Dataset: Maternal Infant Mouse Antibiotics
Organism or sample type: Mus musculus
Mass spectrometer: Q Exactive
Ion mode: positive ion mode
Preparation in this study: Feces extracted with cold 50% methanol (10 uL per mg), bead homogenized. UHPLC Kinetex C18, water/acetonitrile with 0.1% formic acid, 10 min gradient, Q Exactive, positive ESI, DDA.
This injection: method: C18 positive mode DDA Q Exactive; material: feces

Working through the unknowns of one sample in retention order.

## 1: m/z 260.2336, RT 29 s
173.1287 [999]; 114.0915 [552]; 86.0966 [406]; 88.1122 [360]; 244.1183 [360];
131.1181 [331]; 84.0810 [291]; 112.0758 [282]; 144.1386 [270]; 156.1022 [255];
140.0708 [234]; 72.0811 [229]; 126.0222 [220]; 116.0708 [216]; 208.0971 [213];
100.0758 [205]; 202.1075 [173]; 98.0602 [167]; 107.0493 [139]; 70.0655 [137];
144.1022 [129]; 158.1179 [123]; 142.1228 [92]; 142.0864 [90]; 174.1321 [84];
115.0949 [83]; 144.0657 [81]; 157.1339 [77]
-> Ranked ion formulas (unconfirmed): C13H30N3O2+ (score 0.23, explains 77%). Fragments with one fitting formula: 173.1287 C8H17N2O2+, 158.1179 C8H16NO2+, 157.1339 C8H17N2O+, 144.1386 C8H18NO+, 144.1022 C7H14NO2+, 142.1228 C8H16NO+, 131.1181 C6H15N2O+, 116.0708 C5H10NO2+, 114.0915 C6H12NO+, 100.0758 C5H10NO+, 88.1122 C5H14N+, 86.0966 C5H12N+, 84.0810 C5H10N+, 72.0811 C4H10N+, 70.0655 C4H8N+.

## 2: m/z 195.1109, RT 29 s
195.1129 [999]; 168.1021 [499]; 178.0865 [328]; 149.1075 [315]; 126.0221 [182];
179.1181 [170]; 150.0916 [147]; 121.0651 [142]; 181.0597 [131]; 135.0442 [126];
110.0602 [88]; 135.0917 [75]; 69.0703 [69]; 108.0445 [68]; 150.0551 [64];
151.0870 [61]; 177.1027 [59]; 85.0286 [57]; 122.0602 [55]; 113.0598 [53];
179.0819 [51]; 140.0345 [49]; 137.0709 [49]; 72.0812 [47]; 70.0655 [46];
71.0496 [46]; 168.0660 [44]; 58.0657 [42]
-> Fragments with one fitting formula: 151.0870 C8H11N2O+, 137.0709 C7H9N2O+, 135.0917 C8H11N2+, 113.0598 C6H9O2+, 85.0286 C4H5O2+, 72.0812 C4H10N+, 71.0496 C4H7O+, 70.0655 C4H8N+, 69.0703 C5H9+, 58.0657 C3H8N+.

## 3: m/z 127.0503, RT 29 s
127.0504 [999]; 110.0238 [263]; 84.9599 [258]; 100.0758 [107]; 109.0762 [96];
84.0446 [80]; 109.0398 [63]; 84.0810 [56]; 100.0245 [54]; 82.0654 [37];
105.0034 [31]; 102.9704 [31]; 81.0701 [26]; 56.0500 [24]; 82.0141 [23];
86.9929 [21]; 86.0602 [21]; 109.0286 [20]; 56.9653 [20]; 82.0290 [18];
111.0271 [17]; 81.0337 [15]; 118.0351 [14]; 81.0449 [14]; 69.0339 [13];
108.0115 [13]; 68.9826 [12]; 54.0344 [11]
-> Likely Thymine, Cc1cnc(O)nc1O (C5H6N2O2, [M+H]+).

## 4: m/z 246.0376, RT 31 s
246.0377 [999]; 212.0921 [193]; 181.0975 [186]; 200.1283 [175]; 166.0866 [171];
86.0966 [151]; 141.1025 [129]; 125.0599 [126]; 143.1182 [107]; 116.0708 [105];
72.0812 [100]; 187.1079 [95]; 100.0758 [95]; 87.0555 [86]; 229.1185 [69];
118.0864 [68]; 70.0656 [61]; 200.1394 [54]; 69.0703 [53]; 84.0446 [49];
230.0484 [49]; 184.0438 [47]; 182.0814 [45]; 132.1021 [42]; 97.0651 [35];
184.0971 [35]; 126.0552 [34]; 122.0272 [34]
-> The ion is C10H9NNaO5+. This ion alone may not settle the call.

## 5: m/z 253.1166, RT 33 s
253.1166 [999] "C10H18N2NaO4+ (precursor)"; 238.1189 [603]; 195.1130 [587] "C10H15N2O2+"; 70.0655 [500] "C4H8N+"; 237.1601 [429];
137.0460 [338]; 206.1179 [313]; 165.1000 [282] "C7H14N2NaO+"; 235.1445 [267]; 140.1071 [195] "C8H14NO+";
84.0810 [168] "C5H10N+"; 167.0705 [146] "C9H11O3+"; 236.0919 [140]; 110.0603 [127] "C6H8NO+"; 121.0650 [125] "C8H9O+";
142.0477 [115] "C4H9NNaO3+"; 136.0760 [113] "C8H10NO+"; 87.0442 [110] "C4H7O2+"; 88.0759 [107] "C4H10NO+"; 211.1056 [106] "C8H16N2NaO3+";
111.0443 [106] "C6H7O2+"; 120.0809 [104] "C8H10N+"; 176.0708 [103] "C10H10NO2+"; 107.0493 [101] "C7H7O+"; 236.1287 [97];
208.0975 [94]; 113.0599 [92] "C6H9O2+"; 126.0916 [91] "C7H12NO+"
-> Tentative composition C10H18N2NaO4+. A better scan would help confirm this.

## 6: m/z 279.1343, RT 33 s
132.0658 [999] "C5H10NO3+"; 120.0810 [965] "C8H10N+"; 123.0793 [727]; 70.0655 [566] "C4H8N+"; 279.1343 [399] "C14H19N2O4+ (precursor)";
122.0715 [292]; 86.0603 [145] "C4H8NO+"; 158.0603 [130] "C10H8NO+"; 84.0810 [115] "C5H10N+"; 149.0236 [108] "C8H5O3+";
72.0812 [103] "C4H10N+"; 117.0547 [97] "C5H9O3+"; 165.0773 [91]; 86.0966 [80] "C5H12N+"; 104.0530 [68];
164.0931 [68]; 130.0653 [67] "C9H8N+"; 150.0592 [66]; 215.1392 [64]; 261.1254 [61];
121.0843 [58]; 149.0747 [56]; 128.0707 [51] "C6H10NO2+"; 133.0320 [50]; 233.0925 [49] "C12H13N2O3+";
81.0449 [46] "C4H5N2+"; 214.1438 [44]; 260.1500 [44]
-> Likely formula C14H18N2O4 ([M+H]+, ion C14H19N2O4+). Likely class: Carboxylic acids and derivatives.
Ranked candidates for C14H18N2O4 [M+H]+: NC(Cc1ccccc1)C(=O)N1CC(O)CC1C(=O)O 12% | none of these 88%

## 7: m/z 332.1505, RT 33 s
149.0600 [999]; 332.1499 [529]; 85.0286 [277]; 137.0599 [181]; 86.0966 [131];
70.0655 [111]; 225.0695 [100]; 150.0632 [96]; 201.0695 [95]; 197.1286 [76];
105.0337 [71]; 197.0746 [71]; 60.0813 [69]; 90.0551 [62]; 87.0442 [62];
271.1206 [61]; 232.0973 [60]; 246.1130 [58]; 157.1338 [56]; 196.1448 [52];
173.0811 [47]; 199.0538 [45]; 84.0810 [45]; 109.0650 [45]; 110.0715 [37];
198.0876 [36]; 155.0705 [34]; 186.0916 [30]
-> Fragments with one fitting formula: 157.1338 C8H17N2O+, 137.0599 C8H9O2+, 90.0551 C3H8NO2+, 87.0442 C4H7O2+, 86.0966 C5H12N+, 85.0286 C4H5O2+, 70.0655 C4H8N+, 60.0813 C3H10N+.

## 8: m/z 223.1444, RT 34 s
223.1445 [999] "C12H19N2O2+ (precursor)"; 162.0552 [568]; 123.0918 [264] "C7H11N2+"; 206.1178 [258] "C12H16NO2+"; 114.0916 [171] "C6H12NO+";
178.0501 [160]; 101.0599 [94] "C5H9O2+"; 178.0859 [70] "C10H12NO2+"; 70.0655 [65] "C4H8N+"; 55.0548 [53] "C4H7+";
107.0493 [52] "C7H7O+"; 121.0650 [48] "C8H9O+"; 178.1229 [46] "C11H16NO+"; 137.1076 [44] "C8H13N2+"; 165.0550 [41];
58.0657 [39] "C3H8N+"; 163.0584 [37]; 90.0551 [36] "C3H8NO2+"; 87.0443 [36] "C4H7O2+"; 93.0700 [35] "C7H9+";
132.0810 [34] "C9H10N+"; 207.1213 [31]; 207.1130 [26] "C11H15N2O2+"; 92.0594 [21]; 83.0494 [21];
119.0493 [21]; 84.0810 [20]; 124.0952 [18]
-> Likely formula C12H15NO2 ([M+NH4]+, ion C12H19N2O2+).

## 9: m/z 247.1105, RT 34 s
116.0708 [999] "C5H10NO2+"; 104.0530 [590] "C4H10NS+"; 184.0430 [479] "C8H10NO2S+"; 230.0486 [424]; 247.1089 [409] "C10H19N2O3S+ (precursor)";
56.0501 [329] "C3H6N+"; 160.0760 [317] "C10H10NO+"; 166.0866 [272] "C9H12NO2+"; 86.0966 [260] "C5H12N+"; 212.0920 [243];
70.0656 [202] "C4H8N+"; 141.1025 [189] "C7H13N2O+"; 87.0555 [153] "C3H7N2O+"; 201.1234 [145] "C9H17N2O3+"; 132.1022 [141] "C6H14NO2+";
72.0812 [133] "C4H10N+"; 187.1080 [133] "C8H15N2O3+"; 183.1131 [116] "C9H15N2O2+"; 201.1026 [115]; 194.0814 [89];
229.1187 [88]; 88.0395 [84] "C3H6NO2+"; 230.1029 [83]; 86.0603 [76] "C4H8NO+"; 158.0273 [75] "C6H8NO2S+";
199.1079 [74] "C9H15N2O3+"; 69.0703 [71] "C5H9+"; 110.0238 [61] "C5H4NO2+"
-> Likely Methionylproline, CSCCC(N)C(=O)N1CCCC1C(=O)O or a close isomer (C10H18N2O3S, [M+H]+). Likely class: Carboxylic acids and derivatives.
Ranked candidates for C10H18N2O3S [M+H]+: Methionylproline, CSCCC(N)C(=O)N1CCCC1C(=O)O 75% | none of these 25%

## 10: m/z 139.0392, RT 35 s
111.0442 [999] "C6H7O2+"; 139.0392 [487] "C7H7O3+ (precursor)"; 110.0602 [227]; 98.0602 [168]; 112.0475 [60];
70.0655 [48]; 111.9685 [45]; 122.0602 [32]; 121.0650 [29]; 83.0494 [26];
120.0446 [24]; 112.0759 [20]; 93.0701 [18]; 55.0548 [16]; 70.9423 [13];
95.0607 [13]; 57.0705 [12]; 97.0651 [12]; 95.0492 [12]; 95.0367 [11];
96.0208 [11]; 129.9792 [10]
-> Likely formula C7H6O3 ([M+H]+, ion C7H7O3+).
Ranked candidates for C7H6O3 [M+H]+: COC1=CC(=O)C=CC1=O 11% | 4-methoxycyclohexa-3,5-diene-1,2-dione, COC1=CC(=O)C(=O)C=C1 10% | 2,5-Dihydroxybenzaldehyde, O=Cc1cc(O)ccc1O 5% | 2-hydroxy-5-methylcyclohexa-2,5-diene-1,4-dione, CC1=CC(=O)C(O)=CC1=O 5% | none of these 69%

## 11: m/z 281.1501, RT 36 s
144.0658 [999] "C6H10NO3+"; 281.1500 [836] "C14H21N2O4+ (precursor)"; 72.0812 [425] "C4H10N+"; 98.0602 [280] "C5H8NO+"; 235.1445 [174] "C13H19N2O2+";
91.0544 [160] "C7H7+"; 123.0792 [147]; 136.0759 [119] "C8H10NO+"; 134.0603 [70] "C8H8NO+"; 182.0815 [64] "C9H12NO3+";
195.1131 [56] "C10H15N2O2+"; 122.0714 [52]; 60.0813 [52] "C3H10N+"; 145.0689 [38]; 169.0585 [37];
55.0548 [28]; 165.0549 [28]; 236.1479 [28]; 151.0481 [25]; 166.0726 [24];
102.0551 [22]; 176.0709 [21]; 137.0792 [19]; 150.0553 [17]; 73.0845 [17];
107.0492 [17]; 152.0321 [13]; 220.1081 [13]
-> Likely formula C14H20N2O4 ([M+H]+, ion C14H21N2O4+). Likely class: Carboxylic acids and derivatives.
Ranked candidates for C14H20N2O4 [M+H]+: Val-Tyr, CC(C)C(N)C(=O)NC(Cc1ccc(O)cc1)C(=O)O 23% | CCCC(N)C(=O)NC(Cc1ccc(O)cc1)C(=O)O 4% | none of these 73%

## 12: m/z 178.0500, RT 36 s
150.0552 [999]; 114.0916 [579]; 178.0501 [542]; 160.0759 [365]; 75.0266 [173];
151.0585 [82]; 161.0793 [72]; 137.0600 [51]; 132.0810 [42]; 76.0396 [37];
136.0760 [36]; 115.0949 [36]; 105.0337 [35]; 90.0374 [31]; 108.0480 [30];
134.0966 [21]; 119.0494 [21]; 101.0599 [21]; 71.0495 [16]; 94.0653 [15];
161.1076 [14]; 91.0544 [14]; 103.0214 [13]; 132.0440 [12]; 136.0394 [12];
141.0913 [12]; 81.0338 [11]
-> Likely formula C9H7NO3 ([M+H]+, ion C9H8NO3+).

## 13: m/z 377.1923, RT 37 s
311.1606 [999] "C15H23N2O5+"; 86.0966 [275] "C5H12N+"; 132.1022 [254] "C6H14NO2+"; 84.0810 [247] "C5H10N+"; 312.1639 [222];
70.0655 [190] "C4H8N+"; 341.1717 [175] "C16H25N2O6+"; 136.0396 [169] "C7H6NO2+"; 72.0812 [158] "C4H10N+"; 167.0706 [142] "C9H11O3+";
58.0657 [138] "C3H8N+"; 116.0709 [132] "C5H10NO2+"; 97.0285 [122] "C5H5O2+"; 140.0708 [120] "C7H10NO2+"; 295.1657 [112] "C15H23N2O4+";
81.0338 [110] "C5H5O+"; 136.0760 [100] "C8H10NO+"; 152.0708 [91] "C8H10NO2+"; 120.0809 [89] "C8H10N+"; 110.0602 [89] "C6H8NO+";
98.0602 [87] "C5H8NO+"; 169.1338 [85] "C9H17N2O+"; 215.1395 [80] "C10H19N2O3+"; 74.0604 [78] "C3H8NO+"; 128.0707 [78] "C6H10NO2+";
233.1505 [76] "C10H21N2O4+"; 130.0866 [64] "C6H12NO2+"; 85.0286 [62] "C4H5O2+"
-> Likely formula C16H28N2O8 ([M+H]+, ion C16H29N2O8+). Likely class: Carboxylic acids and derivatives. A better scan would help confirm this.
Ranked candidates for C16H28N2O8 [M+H]+: CC(C)C(NCC(=O)C(O)C(O)C(O)CO)C(=O)N1CCCC1C(=O)O (in silico) 8% | CC(C)C(NCC1(O)OC(CO)C(O)C1O)C(=O)N1CCCC1C(=O)O (in silico) 4% | none of these 88%

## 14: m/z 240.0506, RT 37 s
150.0552 [999] "C8H8NO2+"; 178.0501 [262] "C9H8NO3+"; 151.0585 [95]; 105.0337 [78] "C7H5O+"; 163.0754 [53];
162.0553 [50] "C9H8NO2+"; 180.0293 [47] "C8H6NO4+"; 112.0370 [40]; 224.0899 [40]; 149.0599 [37];
153.0525 [36]; 101.0598 [33]; 81.0338 [29]; 70.0656 [28]; 179.0533 [27];
59.0497 [27]; 95.0493 [25]; 91.0543 [18]; 108.0444 [17]; 222.1127 [17];
84.0809 [16]; 223.1079 [15]; 124.0760 [14]; 194.0813 [13]; 154.0499 [13];
123.0442 [13]; 144.1022 [12]; 164.0793 [12]
-> Likely formula C10H9NO6 ([M+H]+, ion C10H10NO6+).

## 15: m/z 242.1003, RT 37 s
242.1003 [999] "C9H17NNaO5+ (precursor)"; 165.0913 [171]; 138.0916 [142] "C8H12NO+"; 224.0899 [104] "C9H15NNaO4+"; 153.0524 [92] "C6H10NaO3+";
112.0370 [91] "C3H7NNaO2+"; 207.1019 [82]; 86.0966 [80] "C5H12N+"; 70.0655 [74] "C4H8N+"; 123.0441 [68] "C7H7O2+";
225.1125 [58]; 225.1238 [57]; 83.0606 [55]; 183.1018 [52]; 84.0810 [50] "C5H10N+";
201.1237 [48]; 98.0965 [44] "C6H12N+"; 197.1287 [43]; 165.0549 [42] "C9H9O3+"; 151.0585 [39];
161.0963 [38]; 84.0447 [37] "C4H6NO+"; 83.0493 [35] "C5H7O+"; 111.0442 [35] "C6H7O2+"; 132.1021 [33] "C6H14NO2+";
110.0967 [33] "C7H12N+"; 225.1596 [31]; 150.0553 [31] "C8H8NO2+"
-> The ion is C9H17NNaO5+. A better scan would help confirm this.
